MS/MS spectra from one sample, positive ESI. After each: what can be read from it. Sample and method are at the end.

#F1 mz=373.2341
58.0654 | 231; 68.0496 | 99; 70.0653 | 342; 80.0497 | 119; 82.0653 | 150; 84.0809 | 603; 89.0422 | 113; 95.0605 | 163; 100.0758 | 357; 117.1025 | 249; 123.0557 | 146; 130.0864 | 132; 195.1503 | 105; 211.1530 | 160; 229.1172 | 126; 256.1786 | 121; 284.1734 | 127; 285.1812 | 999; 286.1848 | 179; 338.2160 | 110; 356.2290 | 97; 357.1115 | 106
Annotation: Ion C18H33N2O6+, likely [M+H]+ of C18H32N2O6; structure open. A better scan would help confirm this. tR 18.4 min. Collision energy 53.
Chance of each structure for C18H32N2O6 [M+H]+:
O=C(O)CCCCC(=O)NCCCCCCNC(=O)CCCCC(=O)O 31%
none of these 69%

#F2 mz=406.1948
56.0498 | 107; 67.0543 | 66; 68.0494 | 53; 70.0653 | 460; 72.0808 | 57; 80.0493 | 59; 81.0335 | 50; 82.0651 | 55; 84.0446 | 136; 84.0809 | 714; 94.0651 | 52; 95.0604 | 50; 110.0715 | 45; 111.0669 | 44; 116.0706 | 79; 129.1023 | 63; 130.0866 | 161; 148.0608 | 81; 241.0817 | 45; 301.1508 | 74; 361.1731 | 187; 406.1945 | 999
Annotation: Neutral losses: CH3NO to 361.1731. Fragments with one fitting formula: 130.0866 C6H12NO2+, 84.0809 C5H10N+, 70.0653 C4H8N+. Possible markers: 84.0809 (lysine or pipecolate immonium), 70.0653 (proline immonium). Ranked ion formulas (unconfirmed): C15H28N5O8+ (100% of fragment height). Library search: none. tR 18.4 min. Collision energy 53.

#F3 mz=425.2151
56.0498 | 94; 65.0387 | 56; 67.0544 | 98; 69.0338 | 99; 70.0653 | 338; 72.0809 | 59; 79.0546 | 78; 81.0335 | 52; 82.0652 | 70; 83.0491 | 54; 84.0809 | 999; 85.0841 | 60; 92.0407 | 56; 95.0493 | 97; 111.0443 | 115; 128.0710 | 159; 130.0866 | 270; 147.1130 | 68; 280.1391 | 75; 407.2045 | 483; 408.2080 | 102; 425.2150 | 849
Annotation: Neutral losses: H2O to 407.2045. Ion formula probably C18H29N6O6+. The call may need more than this one scan. tR 18.4 min. Collision energy 53.
Chance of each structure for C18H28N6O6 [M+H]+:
Ser-Arg-Tyr, NC(N)=NCCCC(NC(=O)C(N)CO)C(=O)NC(Cc1ccc(O)cc1)C(=O)O 22%
none of these 78%

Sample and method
Organism listed for the study: Mus musculus
Instrument: Thermo Q Exactive Orbitrap
Preparation in this study: Stool homogenized in 50% acetonitrile, extracted with cold methanol containing labelled internal standards; 10 uL injected on HILIC (ZIC-pHILIC) LC-MS, Q Exactive Orbitrap, full scan with polarity switching, 85-1275 m/z; IDEOM processing.
This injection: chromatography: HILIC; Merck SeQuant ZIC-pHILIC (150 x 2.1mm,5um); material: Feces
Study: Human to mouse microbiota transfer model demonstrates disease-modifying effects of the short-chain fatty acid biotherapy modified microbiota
